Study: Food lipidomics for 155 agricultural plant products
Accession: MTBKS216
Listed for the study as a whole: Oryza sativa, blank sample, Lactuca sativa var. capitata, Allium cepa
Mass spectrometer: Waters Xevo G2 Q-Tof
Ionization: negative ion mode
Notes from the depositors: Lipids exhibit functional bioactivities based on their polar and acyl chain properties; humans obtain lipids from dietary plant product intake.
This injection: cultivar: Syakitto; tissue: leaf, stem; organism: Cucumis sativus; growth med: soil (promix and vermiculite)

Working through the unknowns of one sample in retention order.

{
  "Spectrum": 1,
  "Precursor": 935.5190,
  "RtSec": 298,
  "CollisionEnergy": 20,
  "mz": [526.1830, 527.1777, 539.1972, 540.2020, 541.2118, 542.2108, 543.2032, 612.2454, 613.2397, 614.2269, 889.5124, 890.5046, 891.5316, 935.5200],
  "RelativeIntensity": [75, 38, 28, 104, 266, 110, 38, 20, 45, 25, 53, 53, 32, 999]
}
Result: Precursor loses CO2 to 891.5316, CH2O2 to 889.5124.

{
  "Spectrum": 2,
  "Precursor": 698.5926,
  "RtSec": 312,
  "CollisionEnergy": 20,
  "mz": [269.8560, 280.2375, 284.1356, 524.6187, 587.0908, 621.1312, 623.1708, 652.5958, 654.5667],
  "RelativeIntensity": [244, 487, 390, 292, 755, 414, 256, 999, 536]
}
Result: Ion formula probably C41H80NO7-. This scan alone may not settle the call. Much of the strong signal is not assigned to this ion.

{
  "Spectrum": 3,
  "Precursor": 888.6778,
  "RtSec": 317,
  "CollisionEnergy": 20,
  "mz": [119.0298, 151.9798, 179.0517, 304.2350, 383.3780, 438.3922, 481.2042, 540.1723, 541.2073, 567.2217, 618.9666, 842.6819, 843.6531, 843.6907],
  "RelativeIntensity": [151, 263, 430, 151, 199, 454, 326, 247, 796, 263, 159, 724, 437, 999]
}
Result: Ion formula probably C49H94NO12-. Much of the strong signal is not assigned to this ion.

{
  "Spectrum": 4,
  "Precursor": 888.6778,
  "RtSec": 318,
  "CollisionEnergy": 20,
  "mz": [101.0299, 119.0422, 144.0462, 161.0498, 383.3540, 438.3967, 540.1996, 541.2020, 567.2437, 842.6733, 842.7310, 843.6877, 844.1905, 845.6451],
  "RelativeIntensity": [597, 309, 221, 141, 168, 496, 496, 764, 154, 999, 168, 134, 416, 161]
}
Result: Ion formula probably C49H94NO12-. This scan alone may not settle the call. Much of the strong signal is not assigned to this ion.

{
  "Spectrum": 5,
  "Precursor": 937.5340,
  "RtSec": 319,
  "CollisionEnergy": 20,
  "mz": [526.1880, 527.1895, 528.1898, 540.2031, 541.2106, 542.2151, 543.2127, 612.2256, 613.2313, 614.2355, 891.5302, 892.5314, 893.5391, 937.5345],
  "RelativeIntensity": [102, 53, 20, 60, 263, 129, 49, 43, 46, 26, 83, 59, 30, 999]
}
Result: Precursor loses CO2 to 893.5391, CH2O2 to 891.5302.

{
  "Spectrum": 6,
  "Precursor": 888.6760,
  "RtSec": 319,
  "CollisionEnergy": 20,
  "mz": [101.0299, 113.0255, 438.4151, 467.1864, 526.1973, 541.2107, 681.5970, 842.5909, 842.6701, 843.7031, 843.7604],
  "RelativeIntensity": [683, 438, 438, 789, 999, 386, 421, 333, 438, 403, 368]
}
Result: The ion is C49H94NO12-. This scan alone may not settle the call. Much of the strong signal is not assigned to this ion.

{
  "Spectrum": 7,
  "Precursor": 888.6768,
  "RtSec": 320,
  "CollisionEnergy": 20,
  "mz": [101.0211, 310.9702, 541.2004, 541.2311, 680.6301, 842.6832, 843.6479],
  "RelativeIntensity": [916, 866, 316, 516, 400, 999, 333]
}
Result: Ion formula probably C49H94NO12-.

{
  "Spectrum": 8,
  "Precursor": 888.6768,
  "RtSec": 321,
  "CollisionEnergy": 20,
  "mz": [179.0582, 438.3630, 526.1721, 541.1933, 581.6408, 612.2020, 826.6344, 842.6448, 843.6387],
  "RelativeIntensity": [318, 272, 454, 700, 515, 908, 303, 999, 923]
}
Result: Ion formula probably C49H94NO12-. This scan alone may not settle the call.

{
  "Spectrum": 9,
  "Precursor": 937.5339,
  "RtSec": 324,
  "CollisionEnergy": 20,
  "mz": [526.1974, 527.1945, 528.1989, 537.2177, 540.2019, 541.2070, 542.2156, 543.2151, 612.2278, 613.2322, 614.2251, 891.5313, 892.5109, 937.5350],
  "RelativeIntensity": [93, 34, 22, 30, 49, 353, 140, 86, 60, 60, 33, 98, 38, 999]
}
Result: Precursor loses CH3NO to 892.5109, CH2O2 to 891.5313.

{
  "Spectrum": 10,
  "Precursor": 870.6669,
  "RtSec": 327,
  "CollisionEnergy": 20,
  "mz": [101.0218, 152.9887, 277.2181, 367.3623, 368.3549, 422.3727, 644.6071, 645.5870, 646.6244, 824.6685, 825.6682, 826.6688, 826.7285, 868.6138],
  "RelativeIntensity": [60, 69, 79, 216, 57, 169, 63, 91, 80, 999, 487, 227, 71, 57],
  "label": ["", "", "", "", "C23H46NO2-", "", "", "C42H77O4-", "", "C48H90NO9- loss of CH2O2", "C48H91NO9-•", "", "", ""]
}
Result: Ion formula probably C49H92NO11-. Estimated probability 0.76.

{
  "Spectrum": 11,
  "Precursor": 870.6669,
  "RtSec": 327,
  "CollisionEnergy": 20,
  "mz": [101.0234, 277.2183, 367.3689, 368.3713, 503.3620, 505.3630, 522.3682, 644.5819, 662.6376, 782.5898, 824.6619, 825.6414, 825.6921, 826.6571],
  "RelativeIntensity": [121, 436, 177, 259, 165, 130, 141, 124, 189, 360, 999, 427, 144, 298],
  "label": ["C4H5O3-", "", "", "", "C27H51O8-", "", "C26H52NO9-", "C38H78NO6-", "C47H82O-•", "C48H80NO7- loss of CH12O4", "C48H90NO9- loss of CH2O2", "C48H89O10- loss of CH3NO", "", "C48H90O10-•"]
}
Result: Ion formula probably C49H92NO11-. Estimated probability 0.66.

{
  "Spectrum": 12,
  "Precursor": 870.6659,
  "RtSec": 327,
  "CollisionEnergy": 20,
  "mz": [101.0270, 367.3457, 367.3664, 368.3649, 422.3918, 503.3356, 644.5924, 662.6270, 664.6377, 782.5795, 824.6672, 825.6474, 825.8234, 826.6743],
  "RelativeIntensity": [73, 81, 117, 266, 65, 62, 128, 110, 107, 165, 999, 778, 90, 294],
  "label": ["", "", "", "", "", "", "", "C46H80NO-", "", "C44H80NO10- loss of C5H12O", "C48H90NO9- loss of CH2O2", "C48H89O10- loss of CH3NO", "", "C48H92NO9- loss of CO2"]
}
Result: Ion formula probably C49H92NO11-. Estimated probability 0.66.

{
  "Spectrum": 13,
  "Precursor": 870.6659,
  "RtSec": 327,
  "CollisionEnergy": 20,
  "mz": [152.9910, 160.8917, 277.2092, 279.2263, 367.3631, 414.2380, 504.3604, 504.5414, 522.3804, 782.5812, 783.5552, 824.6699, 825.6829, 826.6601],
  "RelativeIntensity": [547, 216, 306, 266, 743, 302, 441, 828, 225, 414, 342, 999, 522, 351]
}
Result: The ion is C49H92NO11-. This scan alone may not settle the call.

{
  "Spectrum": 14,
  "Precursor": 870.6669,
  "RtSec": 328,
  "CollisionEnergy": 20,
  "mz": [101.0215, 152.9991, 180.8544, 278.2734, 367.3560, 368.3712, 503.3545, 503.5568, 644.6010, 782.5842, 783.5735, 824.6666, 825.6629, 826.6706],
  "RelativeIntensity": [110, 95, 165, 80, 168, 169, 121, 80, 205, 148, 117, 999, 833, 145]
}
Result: The ion is C49H92NO11-.

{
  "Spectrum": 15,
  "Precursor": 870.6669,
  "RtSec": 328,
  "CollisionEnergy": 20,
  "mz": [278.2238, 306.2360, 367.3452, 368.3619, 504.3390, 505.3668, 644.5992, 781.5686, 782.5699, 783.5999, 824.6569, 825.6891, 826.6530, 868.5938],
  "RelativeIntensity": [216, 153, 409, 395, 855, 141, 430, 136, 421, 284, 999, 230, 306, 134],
  "label": ["C18H30O2-•", "C23H30-•", "", "", "", "", "C42H78NO3-", "C44H79NO10-•", "", "C45H83O10- loss of C4H9NO", "C48H90NO9- loss of CH2O2", "", "C48H90O10-•", ""]
}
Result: Ion formula probably C49H92NO11-. Estimated probability 0.76.

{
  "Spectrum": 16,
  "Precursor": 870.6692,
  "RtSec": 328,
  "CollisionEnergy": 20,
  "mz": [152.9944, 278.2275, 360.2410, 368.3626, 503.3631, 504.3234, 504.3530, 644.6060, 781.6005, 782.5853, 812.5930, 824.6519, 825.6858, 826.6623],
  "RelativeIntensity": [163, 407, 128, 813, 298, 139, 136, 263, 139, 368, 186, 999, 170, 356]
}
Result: The ion is C49H92NO11-. This scan alone may not settle the call.

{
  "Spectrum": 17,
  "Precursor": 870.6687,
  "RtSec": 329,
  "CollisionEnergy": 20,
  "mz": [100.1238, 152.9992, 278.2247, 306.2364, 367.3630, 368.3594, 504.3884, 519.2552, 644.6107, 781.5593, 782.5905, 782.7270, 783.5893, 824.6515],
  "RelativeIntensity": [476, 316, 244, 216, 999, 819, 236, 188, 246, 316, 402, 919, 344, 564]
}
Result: Ion formula probably C49H92NO11-. Much of the strong signal is not assigned to this ion.

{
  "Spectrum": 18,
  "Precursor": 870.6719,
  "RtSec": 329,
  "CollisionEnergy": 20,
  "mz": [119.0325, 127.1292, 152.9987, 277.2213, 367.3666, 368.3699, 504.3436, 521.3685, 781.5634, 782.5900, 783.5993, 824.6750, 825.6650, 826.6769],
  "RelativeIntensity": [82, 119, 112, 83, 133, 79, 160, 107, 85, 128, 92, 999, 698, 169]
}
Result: Ion formula probably C49H92NO11-.

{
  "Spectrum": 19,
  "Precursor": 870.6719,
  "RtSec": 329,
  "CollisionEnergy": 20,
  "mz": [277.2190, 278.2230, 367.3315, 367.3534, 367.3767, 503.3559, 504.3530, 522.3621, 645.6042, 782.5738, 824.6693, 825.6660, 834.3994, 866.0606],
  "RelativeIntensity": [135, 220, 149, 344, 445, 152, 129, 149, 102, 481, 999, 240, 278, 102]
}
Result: The ion is C49H92NO11-.

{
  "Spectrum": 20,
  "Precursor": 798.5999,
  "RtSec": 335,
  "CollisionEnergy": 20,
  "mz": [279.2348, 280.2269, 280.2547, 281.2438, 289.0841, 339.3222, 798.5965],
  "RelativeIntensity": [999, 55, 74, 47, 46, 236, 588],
  "label": ["C18H31O2-", "C17H30NO2-", "", "", "C12H18O6P-", "", "precursor"]
}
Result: C45H85NO8P-; most likely C45H86NO8P as [M-H]-. No structure assigned. Class: Glycerophospholipids. This scan alone may not settle the call. Estimated probability 0.93.

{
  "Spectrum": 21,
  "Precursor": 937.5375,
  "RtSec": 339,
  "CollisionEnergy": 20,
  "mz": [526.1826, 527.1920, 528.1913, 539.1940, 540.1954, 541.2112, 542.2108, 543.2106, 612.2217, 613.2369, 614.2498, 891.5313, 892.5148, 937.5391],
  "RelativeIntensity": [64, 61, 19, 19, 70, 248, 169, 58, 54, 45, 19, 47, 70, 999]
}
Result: Precursor loses CH3NO to 892.5148, CH2O2 to 891.5313.

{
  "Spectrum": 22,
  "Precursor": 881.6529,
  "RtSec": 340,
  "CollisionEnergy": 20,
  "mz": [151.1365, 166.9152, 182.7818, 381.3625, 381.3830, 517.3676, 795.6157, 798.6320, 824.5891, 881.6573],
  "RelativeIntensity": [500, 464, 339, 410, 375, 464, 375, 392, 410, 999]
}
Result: Ion formula probably C54H89O9-. This scan alone may not settle the call.

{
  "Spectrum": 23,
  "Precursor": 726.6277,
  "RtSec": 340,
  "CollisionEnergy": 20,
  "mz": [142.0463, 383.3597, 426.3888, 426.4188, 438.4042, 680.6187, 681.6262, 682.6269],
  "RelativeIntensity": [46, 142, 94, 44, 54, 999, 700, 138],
  "label": ["", "", "", "", "", "C42H82NO5- loss of CH2O2", "", ""]
}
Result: The ion is C43H84NO7-. This scan alone may not settle the call. Estimated probability 0.97.

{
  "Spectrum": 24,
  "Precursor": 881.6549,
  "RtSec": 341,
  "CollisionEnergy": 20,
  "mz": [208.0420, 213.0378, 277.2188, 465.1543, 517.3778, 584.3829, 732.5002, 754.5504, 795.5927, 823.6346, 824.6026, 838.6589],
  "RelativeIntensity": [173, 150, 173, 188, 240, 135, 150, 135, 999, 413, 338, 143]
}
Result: Ion formula probably C54H89O9-. This scan alone may not settle the call.

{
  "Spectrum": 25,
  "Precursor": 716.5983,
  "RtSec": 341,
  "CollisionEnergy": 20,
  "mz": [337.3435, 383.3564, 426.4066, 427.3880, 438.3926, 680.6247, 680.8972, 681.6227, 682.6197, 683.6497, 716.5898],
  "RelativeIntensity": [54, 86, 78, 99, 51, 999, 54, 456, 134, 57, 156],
  "label": ["", "", "", "", "C27H52NO3-", "C42H82NO5- loss of HCl", "", "", "", "", "precursor"]
}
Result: Likely the lipid Cer 42:1;O4 (C42H83NO5, [M+Cl]-). This ion alone may not settle the call. Estimated probability 0.82.

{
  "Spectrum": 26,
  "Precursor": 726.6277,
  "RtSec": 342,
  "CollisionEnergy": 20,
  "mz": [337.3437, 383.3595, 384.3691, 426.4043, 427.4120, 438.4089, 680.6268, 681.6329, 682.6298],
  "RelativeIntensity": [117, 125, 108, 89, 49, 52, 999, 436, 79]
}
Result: The ion is C43H84NO7-. This scan alone may not settle the call.

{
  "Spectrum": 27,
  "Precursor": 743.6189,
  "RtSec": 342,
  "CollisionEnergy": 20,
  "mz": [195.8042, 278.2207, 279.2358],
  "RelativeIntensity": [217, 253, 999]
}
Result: Ion formula probably C47H83O6-. This scan alone may not settle the call. Much of the strong signal is not assigned to this ion.

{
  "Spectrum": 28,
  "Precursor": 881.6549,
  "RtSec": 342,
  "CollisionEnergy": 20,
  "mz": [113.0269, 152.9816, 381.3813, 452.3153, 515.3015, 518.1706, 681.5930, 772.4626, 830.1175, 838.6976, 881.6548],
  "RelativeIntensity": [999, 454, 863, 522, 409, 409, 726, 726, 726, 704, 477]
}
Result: Ion formula probably C54H89O9-. This scan alone may not settle the call. Much of the strong signal is not assigned to this ion.

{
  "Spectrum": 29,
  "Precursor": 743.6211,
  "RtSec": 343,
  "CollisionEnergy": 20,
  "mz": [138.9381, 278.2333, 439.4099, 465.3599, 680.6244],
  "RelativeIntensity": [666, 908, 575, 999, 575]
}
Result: Ion formula probably C47H83O6-. This scan alone may not settle the call. Much of the strong signal is not assigned to this ion.
